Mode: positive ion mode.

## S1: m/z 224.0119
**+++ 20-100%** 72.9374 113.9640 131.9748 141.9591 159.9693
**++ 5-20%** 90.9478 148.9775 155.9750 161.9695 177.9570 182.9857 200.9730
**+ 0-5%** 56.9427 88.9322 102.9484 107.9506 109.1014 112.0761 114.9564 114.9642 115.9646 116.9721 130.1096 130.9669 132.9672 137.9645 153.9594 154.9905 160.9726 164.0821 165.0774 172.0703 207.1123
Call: Likely inorganic or metal-containing ion. Eluted at 6.1 min.

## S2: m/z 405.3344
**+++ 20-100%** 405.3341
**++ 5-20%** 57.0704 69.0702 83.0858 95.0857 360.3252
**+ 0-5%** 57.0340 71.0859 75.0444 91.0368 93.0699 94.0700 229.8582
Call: Small ions: 95.0857 C7H11+, 93.0699 C7H9+, 83.0858 C6H11+, 75.0444 C3H7O2+, 71.0859 C5H11+, 69.0702 C5H9+, 57.0704 C4H9+, 57.0340 C3H5O+. Eluted at 5.9 min.

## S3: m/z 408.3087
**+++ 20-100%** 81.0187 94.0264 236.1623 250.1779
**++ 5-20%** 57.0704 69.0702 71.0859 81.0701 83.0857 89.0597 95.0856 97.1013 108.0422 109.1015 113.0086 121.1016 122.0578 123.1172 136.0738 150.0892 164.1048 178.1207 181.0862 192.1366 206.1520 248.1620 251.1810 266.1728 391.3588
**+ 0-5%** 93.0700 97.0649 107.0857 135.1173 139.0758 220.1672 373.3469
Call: Small ions: 123.1172 C9H15+, 121.1016 C9H13+, 109.1015 C8H13+, 97.1013 C7H13+, 95.0856 C7H11+, 89.0597 C4H9O2+, 83.0857 C6H11+, 81.0701 C6H9+, 71.0859 C5H11+, 69.0702 C5H9+, 57.0704 C4H9+. Eluted at 5.8 min.

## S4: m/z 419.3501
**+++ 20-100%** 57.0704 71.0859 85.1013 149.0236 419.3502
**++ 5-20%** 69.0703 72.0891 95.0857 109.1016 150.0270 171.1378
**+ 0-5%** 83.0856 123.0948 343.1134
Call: Tentative formulas, best first: C25H48NaO3+ 0.13. Small ions: 109.1016 C8H13+, 95.0857 C7H11+, 85.1013 C6H13+, 71.0859 C5H11+, 69.0703 C5H9+, 57.0704 C4H9+. Eluted at 6.0 min.

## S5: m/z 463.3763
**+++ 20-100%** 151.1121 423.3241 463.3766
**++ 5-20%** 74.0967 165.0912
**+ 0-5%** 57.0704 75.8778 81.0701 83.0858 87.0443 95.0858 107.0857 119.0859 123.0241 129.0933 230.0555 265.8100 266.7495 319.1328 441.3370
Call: Small ions: 151.1121 C10H15O+, 119.0859 C9H11+, 107.0857 C8H11+, 95.0858 C7H11+, 87.0443 C4H7O2+, 83.0858 C6H11+, 81.0701 C6H9+, 74.0967 C4H12N+, 57.0704 C4H9+. Eluted at 5.9 min.

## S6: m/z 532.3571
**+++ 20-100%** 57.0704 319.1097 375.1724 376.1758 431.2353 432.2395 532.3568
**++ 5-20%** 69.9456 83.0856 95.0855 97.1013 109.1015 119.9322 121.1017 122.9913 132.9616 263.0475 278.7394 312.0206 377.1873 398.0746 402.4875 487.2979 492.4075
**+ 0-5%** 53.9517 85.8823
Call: Small ions: 121.1017 C9H13+, 109.1015 C8H13+, 97.1013 C7H13+, 95.0855 C7H11+, 83.0856 C6H11+, 57.0704 C4H9+. Eluted at 5.9 min.

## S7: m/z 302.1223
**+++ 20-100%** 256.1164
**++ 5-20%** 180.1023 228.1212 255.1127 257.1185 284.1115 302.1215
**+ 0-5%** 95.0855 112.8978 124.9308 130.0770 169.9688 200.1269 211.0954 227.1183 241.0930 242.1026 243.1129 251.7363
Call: Tentative formulas, best first: C11H21NNaO7+ 0.37; C17H20NO2S+ 0.12. Mass differences fit CH2O2 to 256.1164, C2H2O3 to 228.1212. Eluted at 6.0 min.

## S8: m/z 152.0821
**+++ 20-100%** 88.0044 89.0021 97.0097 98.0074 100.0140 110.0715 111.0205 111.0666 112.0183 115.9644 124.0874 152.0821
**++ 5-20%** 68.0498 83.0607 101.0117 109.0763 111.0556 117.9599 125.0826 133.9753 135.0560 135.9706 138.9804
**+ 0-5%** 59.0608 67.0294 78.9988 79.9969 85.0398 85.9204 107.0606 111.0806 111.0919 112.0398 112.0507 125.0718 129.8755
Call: Best ion formula, uncertain: C7H10N3O+. Eluted at 5.9 min.

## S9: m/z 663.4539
**+++ 20-100%** 57.0704 [C4H9+] 327.0783 [C18H16O4P+] 383.1407 [C22H24O4P+] 439.2030 [C26H32O4P+] 495.2662 [C30H40O4P+] 496.2689 551.3312 [C34H48O4P+]
**++ 5-20%** 59.0496 [C3H7O+] 303.7101 384.1438 440.2081 552.3332 607.3922 [C38H56O4P+ loss of C4H8]
**+ 0-5%** 58.9969 140.1781 211.0505 245.8004 266.7064 338.6780 382.0734 410.0688 458.0123 460.2009
Call: Tentatively Tris(2,4-di-tert-butylphenyl)phosphate, CC(C)(C)c1ccc(OP(=O)(Oc2ccc(C(C)(C)C)cc2C(C)(C)C)Oc2ccc(C(C)(C)C)cc2C(C)(C)C)c(C(C)(C)C)c1 (C42H63O4P, [M+H]+). Class: Organic phosphoric acids and derivatives. Eluted at 5.9 min.
Ranked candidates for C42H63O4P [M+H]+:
- Tris(2,4-di-tert-butylphenyl)phosphate, CC(C)(C)c1ccc(OP(=O)(Oc2ccc(C(C)(C)C)cc2C(C)(C)C)Oc2ccc(C(C)(C)C)cc2C(C)(C)C)c(C(C)(C)C)c1 (0.53)
- none of these (0.47)

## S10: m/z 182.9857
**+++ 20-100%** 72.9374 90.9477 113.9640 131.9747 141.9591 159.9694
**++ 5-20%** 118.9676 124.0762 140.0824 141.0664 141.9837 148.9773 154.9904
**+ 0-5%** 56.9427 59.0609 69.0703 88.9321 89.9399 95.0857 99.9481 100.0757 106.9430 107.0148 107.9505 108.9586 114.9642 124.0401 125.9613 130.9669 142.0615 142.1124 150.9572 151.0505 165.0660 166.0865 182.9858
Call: Likely inorganic or metal-containing ion. Eluted at 6.0 min.

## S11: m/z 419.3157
**+++ 20-100%** 57.0704 71.0859 85.1013 149.0237
**++ 5-20%** 150.0270 167.0341
**+ 0-5%** 58.0737 69.0702 72.0893 83.0855 86.1047 95.0857 107.0706 109.1011 121.1552 123.1171 127.1484 163.1331 171.1381 224.8203 281.0710 293.1743
Call: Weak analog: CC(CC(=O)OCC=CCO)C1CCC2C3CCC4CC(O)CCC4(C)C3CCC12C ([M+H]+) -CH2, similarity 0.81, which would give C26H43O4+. Tentative formulas, best first: C26H43O4+ 0.88. Assuming C26H43O4+: fragments: 167.0341 C8H7O4+, 149.0237 C8H5O3+, 127.1484 C9H19+, 85.1013 C6H13+, 71.0859 C5H11+, 57.0704 C4H9+. Eluted at 6.1 min.

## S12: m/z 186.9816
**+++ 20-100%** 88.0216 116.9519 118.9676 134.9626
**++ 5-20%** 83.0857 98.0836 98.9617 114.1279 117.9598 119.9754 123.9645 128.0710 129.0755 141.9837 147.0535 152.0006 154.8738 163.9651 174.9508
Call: Likely inorganic or metal-containing ion. Eluted at 6.2 min.

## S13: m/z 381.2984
**+++ 20-100%** 381.2983 [C21H42NaO4+ precursor]
**++ 5-20%** 81.0702 [C6H9+] 95.0856 [C7H11+]
**+ 0-5%** 55.0549 [C4H7+] 57.0704 [C4H9+] 69.0703 [C5H9+] 71.0859 [C5H11+] 83.0859 [C6H11+] 93.0703 [C7H9+] 97.1015 [C7H13+] 109.1016 [C8H13+] 158.1177 174.1807 176.8192 241.0547 331.9193 336.3267 358.8599 363.3268
Call: Tentatively the lipid MG 18:0 (C21H42O4, [M+Na]+). This ion alone may not settle the call. Eluted at 5.8 min.

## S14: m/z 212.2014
**+++ 20-100%** 55.0548 [C4H7+] 57.0704 [C4H9+] 69.0702 [C5H9+] 81.0700 [C6H9+] 83.0857 [C6H11+] 88.0759 [C4H10NO+] 95.0857 [C7H11+] 97.1014 [C7H13+] 121.1015 131.9302 149.9406 177.1642 [C13H21+ loss of H2O + NH3] 195.1753 [C13H23O+ loss of NH3] 212.2014 [C13H26NO+ precursor]
**++ 5-20%** 60.0449 [C2H6NO+] 71.0859 [C5H11+] 83.0494 [C5H7O+] 89.0599 90.9032 93.0699 [C7H9+] 97.0650 [C6H9O+] 100.0758 [C5H10NO+] 107.0858 [C8H11+] 109.1017 [C8H13+] 111.0807 [C7H11O+] 111.1170 [C8H15+] 114.0918 [C6H12NO+ loss of C7H14] 125.0965 [C8H13O+ loss of C5H13N] 135.1173 [C10H15+ loss of C3H11NO] 147.9452 147.9696 149.1329 [C11H17+ loss of C2H9NO] 170.1908 [C11H24N+ loss of C2H2O] 170.9854 171.1494 172.9567
Call: Best ion formula, uncertain: C13H26NO+. Eluted at 5.7 min.
Ranked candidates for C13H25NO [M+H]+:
- N-undec-10-enylacetamide, C=CCCCCCCCCCNC(C)=O (0.20)
- none of these (0.80)

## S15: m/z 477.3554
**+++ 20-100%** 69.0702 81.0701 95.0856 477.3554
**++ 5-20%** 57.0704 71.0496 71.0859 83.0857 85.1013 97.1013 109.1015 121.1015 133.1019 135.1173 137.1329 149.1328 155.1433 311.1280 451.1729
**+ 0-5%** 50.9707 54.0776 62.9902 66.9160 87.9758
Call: Tentative formulas, best first: C27H50NaO5+ 0.10. Small ions: 155.1433 C10H19O+, 149.1328 C11H17+, 137.1329 C10H17+, 135.1173 C10H15+, 133.1019 C10H13+, 121.1015 C9H13+, 109.1015 C8H13+, 97.1013 C7H13+, 95.0856 C7H11+, 85.1013 C6H13+, 83.0857 C6H11+, 81.0701 C6H9+, 71.0859 C5H11+, 71.0496 C4H7O+, 69.0702 C5H9+, 57.0704 C4H9+. Eluted at 5.8 min.

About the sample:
Sample origin: Mus musculus
Acquired on: Q Exactive
Sample metadata: material: blood plasma; time: 10 weeks
Data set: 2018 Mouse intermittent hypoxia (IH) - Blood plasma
